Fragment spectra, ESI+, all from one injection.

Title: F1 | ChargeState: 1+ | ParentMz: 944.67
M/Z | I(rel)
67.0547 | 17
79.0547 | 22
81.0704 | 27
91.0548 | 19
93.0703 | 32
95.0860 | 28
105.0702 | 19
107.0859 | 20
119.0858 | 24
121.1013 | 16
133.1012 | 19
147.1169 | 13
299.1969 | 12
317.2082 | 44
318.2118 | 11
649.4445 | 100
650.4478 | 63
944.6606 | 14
Fragments with one fitting formula: 95.0860 C7H11+, 93.0703 C7H9+, 81.0704 C6H9+. RT = 516 s

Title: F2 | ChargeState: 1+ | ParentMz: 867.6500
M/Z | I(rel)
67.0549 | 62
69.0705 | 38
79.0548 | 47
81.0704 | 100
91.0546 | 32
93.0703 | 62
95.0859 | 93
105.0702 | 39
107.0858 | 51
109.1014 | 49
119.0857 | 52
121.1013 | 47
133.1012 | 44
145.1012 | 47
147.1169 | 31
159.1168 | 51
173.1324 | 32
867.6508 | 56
Fragments with one fitting formula: 95.0859 C7H11+, 93.0703 C7H9+, 81.0704 C6H9+. RT = 517 s

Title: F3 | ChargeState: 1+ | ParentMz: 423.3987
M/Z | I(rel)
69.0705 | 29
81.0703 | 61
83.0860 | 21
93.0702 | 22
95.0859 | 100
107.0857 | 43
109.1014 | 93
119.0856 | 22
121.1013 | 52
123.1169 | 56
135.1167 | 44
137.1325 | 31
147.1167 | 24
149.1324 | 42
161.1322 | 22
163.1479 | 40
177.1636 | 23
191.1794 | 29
Fragments with one fitting formula: 109.1014 C8H13+, 95.0859 C7H11+, 81.0703 C6H9+. RT = 518 s

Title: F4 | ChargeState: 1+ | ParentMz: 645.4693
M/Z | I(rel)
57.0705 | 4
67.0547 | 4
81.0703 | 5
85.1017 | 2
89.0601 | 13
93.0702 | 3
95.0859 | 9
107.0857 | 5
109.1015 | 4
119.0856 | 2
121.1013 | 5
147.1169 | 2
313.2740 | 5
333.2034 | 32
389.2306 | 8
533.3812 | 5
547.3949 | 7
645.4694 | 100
Fragments with one fitting formula: 107.0857 C8H11+, 95.0859 C7H11+, 89.0601 C4H9O2+. Commonly read as 89.0601 (polyethylene glycol unit), though other structures fit. RT = 518 s

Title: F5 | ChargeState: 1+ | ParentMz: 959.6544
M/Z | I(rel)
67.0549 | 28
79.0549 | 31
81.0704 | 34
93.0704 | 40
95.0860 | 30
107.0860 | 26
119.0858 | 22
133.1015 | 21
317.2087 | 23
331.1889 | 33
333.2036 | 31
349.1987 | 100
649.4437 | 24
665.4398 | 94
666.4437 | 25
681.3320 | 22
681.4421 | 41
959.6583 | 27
Fragments with one fitting formula: 93.0704 C7H9+, 81.0704 C6H9+, 79.0549 C6H7+. RT = 519 s

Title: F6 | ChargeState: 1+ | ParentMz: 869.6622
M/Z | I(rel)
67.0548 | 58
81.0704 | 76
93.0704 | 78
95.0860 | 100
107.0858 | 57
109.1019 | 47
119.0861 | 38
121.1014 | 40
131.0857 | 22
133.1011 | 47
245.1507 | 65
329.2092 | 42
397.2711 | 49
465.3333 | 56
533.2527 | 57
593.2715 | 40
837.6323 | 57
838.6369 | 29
Fragments with one fitting formula: 95.0860 C7H11+, 93.0704 C7H9+, 81.0704 C6H9+. RT = 521 s

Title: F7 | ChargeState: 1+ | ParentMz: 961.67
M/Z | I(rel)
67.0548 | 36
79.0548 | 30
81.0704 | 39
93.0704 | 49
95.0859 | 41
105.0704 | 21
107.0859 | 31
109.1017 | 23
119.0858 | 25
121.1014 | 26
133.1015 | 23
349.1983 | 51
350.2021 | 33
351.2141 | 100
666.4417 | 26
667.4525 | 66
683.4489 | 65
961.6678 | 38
Fragments with one fitting formula: 95.0859 C7H11+, 93.0704 C7H9+, 81.0704 C6H9+. RT = 521 s

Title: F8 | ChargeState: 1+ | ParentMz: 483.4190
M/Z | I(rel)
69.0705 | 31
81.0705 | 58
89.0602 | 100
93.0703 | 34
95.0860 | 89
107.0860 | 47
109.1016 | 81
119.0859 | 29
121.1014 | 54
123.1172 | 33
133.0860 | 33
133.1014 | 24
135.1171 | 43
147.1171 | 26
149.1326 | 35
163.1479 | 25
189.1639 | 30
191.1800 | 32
Fragments with one fitting formula: 109.1016 C8H13+, 95.0860 C7H11+, 89.0602 C4H9O2+. Commonly read as 89.0602 (polyethylene glycol unit), though other structures fit. RT = 521 s

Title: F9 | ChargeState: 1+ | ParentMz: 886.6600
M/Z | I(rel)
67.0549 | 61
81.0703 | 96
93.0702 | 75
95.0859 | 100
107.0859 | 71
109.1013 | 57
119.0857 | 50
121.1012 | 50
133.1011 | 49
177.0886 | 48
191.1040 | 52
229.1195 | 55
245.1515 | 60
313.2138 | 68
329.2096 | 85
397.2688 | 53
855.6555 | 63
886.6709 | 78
Fragments with one fitting formula: 95.0859 C7H11+, 93.0702 C7H9+, 81.0703 C6H9+. RT = 523 s

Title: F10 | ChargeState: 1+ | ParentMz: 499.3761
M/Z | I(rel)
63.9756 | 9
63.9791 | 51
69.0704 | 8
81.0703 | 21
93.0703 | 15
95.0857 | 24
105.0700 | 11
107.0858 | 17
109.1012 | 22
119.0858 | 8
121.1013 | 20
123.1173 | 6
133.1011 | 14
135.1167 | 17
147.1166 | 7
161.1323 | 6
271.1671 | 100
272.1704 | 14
Fragments with one fitting formula: 109.1012 C8H13+, 95.0857 C7H11+, 81.0703 C6H9+. RT = 523 s

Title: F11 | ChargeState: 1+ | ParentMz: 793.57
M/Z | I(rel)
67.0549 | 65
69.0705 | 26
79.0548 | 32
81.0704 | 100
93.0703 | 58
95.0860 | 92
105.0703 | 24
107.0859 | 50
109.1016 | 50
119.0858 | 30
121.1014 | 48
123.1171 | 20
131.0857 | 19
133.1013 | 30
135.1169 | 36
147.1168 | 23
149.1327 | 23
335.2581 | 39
Fragments with one fitting formula: 95.0860 C7H11+, 93.0703 C7H9+, 81.0704 C6H9+. RT = 524 s

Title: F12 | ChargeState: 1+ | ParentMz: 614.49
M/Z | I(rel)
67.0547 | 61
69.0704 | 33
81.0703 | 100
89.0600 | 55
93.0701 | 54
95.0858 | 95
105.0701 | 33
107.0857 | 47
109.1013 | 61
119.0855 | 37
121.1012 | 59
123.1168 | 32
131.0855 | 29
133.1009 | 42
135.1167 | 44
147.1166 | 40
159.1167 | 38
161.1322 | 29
Fragments with one fitting formula: 95.0858 C7H11+, 81.0703 C6H9+, 67.0547 C5H7+. RT = 524 s

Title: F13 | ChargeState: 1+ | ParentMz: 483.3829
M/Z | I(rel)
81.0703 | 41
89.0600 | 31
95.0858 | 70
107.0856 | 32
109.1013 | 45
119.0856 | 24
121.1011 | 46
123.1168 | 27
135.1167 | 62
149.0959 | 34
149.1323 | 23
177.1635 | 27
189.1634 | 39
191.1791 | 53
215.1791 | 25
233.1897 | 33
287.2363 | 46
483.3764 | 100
Fragments with one fitting formula: 135.1167 C10H15+, 109.1013 C8H13+, 95.0858 C7H11+. RT = 524 s

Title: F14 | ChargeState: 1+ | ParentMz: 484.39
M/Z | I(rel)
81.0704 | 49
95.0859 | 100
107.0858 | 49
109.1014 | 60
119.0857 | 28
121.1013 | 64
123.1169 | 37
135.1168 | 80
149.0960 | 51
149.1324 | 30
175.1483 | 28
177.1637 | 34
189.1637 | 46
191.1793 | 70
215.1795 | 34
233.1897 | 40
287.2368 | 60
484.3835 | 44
Fragments with one fitting formula: 135.1168 C10H15+, 109.1014 C8H13+, 95.0859 C7H11+. RT = 525 s

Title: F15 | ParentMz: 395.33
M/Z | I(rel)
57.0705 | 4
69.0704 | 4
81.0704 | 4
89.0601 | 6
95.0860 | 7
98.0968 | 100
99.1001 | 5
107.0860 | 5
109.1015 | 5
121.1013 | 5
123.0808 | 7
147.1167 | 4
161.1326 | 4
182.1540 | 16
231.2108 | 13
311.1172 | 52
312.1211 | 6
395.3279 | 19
Fragments with one fitting formula: 123.0808 C8H11O+, 98.0968 C6H12N+, 95.0860 C7H11+. RT = 528 s

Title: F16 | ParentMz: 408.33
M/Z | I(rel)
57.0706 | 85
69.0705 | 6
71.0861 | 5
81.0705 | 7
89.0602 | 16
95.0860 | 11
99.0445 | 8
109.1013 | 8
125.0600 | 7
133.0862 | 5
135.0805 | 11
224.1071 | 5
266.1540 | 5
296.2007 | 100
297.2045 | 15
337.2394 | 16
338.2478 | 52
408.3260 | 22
Fragments with one fitting formula: 135.0805 C9H11O+, 95.0860 C7H11+, 89.0602 C4H9O2+. Commonly read as 89.0602 (polyethylene glycol unit), though other structures fit. RT = 530 s

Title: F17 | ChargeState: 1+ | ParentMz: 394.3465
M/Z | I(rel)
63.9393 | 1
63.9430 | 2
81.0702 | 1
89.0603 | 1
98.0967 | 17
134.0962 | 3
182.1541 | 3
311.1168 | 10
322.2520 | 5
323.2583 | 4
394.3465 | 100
Fragments with one fitting formula: 134.0962 C9H12N+, 98.0967 C6H12N+, 81.0702 C6H9+. RT = 533 s

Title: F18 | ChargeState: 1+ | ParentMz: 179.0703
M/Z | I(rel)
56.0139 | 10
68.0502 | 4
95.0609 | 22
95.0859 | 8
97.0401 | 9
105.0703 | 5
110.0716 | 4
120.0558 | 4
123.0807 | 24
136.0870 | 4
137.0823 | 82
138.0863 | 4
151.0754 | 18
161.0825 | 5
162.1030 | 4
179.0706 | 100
Fragments with one fitting formula: 123.0807 C8H11O+, 105.0703 C8H9+, 95.0859 C7H11+. RT = 534 s

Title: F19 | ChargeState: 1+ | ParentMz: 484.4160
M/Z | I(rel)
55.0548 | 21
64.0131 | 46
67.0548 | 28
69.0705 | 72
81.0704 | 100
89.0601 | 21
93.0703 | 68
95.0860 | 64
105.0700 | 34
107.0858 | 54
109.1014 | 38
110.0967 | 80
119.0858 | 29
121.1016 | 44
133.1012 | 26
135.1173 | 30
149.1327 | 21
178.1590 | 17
Fragments with one fitting formula: 110.0967 C7H12N+, 81.0704 C6H9+, 69.0705 C5H9+. RT = 536 s

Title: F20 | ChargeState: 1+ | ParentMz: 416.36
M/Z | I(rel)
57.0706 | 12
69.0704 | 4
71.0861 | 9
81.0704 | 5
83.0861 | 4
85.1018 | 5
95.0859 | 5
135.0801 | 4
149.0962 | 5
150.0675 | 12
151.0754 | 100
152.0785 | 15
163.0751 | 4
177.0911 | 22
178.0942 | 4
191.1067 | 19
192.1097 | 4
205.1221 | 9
Fragments with one fitting formula: 149.0962 C10H13O+, 95.0859 C7H11+, 71.0861 C5H11+. RT = 536 s

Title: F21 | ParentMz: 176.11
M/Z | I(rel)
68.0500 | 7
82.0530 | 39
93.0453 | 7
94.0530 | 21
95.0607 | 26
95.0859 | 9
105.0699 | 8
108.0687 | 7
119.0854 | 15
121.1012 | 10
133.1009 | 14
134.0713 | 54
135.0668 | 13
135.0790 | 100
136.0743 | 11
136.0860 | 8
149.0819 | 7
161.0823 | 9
No annotation. RT = 537 s

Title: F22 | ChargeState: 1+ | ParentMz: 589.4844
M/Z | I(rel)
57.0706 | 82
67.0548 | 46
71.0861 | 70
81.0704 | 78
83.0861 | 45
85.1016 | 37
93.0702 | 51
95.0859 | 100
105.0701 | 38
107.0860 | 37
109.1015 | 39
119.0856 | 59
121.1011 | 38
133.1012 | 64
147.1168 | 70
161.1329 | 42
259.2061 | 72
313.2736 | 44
Fragments with one fitting formula: 147.1168 C11H15+, 95.0859 C7H11+, 81.0704 C6H9+. RT = 538 s

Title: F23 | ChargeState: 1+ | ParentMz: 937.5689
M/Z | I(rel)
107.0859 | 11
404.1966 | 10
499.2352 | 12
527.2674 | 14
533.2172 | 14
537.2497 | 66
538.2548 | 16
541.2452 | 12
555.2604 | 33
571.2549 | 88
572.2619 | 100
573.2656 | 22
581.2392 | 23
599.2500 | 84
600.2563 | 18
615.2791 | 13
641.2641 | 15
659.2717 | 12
Fragments with one fitting formula: 107.0859 C8H11+. RT = 538 s

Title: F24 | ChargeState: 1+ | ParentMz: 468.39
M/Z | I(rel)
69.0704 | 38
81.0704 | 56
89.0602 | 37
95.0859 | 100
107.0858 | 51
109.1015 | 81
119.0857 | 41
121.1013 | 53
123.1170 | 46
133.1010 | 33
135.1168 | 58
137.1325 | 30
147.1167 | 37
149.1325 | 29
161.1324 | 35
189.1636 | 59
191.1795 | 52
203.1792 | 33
Fragments with one fitting formula: 135.1168 C10H15+, 109.1015 C8H13+, 95.0859 C7H11+. RT = 539 s

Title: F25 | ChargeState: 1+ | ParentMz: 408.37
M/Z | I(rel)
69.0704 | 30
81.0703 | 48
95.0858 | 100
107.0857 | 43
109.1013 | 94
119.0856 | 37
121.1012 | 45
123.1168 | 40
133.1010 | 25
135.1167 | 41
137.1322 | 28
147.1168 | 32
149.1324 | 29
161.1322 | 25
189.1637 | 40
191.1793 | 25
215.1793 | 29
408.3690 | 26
Ion formula probably C30H47+. The selected precursor is its M+1 isotope peak. RT = 540 s

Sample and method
Organism: Euphorbiaceae
Acquired on: Q-Exactive Plus
Preparation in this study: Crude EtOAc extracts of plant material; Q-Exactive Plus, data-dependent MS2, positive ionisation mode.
Extract: ethyl acetate
Material: plant crude extract
Setting: New Caledonia
Method: Q-Exactive Plus, ddMS2, positive mode
Title: New Caledonian Euphorbiaceae part1
